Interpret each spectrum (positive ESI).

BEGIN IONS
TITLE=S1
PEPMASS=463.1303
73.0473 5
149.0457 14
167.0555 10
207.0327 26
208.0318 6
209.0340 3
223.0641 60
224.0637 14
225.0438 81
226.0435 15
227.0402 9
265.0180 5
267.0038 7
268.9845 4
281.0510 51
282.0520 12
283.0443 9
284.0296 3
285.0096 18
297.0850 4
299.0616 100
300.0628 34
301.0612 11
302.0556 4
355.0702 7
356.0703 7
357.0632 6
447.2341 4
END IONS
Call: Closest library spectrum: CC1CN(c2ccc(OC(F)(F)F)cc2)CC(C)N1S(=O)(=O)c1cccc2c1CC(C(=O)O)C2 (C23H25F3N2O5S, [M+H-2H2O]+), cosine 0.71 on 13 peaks; too weak to name it. Elutes at 8.1 min.

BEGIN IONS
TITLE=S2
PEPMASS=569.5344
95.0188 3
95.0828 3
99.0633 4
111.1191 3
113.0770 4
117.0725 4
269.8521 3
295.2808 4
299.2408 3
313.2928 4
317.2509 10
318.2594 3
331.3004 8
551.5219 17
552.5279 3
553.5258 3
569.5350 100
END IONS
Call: Reads as inorganic or metal-containing ion. A better scan would help confirm this. Elutes at 8.7 min.

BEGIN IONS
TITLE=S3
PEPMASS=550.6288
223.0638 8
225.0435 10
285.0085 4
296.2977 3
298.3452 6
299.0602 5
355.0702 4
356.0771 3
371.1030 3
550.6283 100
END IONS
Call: Reads as siloxane background ion. Elutes at 8.7 min.

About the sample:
Instrument: maXis
Run type: blank
Method: C18 positive ESI maXis
Dataset: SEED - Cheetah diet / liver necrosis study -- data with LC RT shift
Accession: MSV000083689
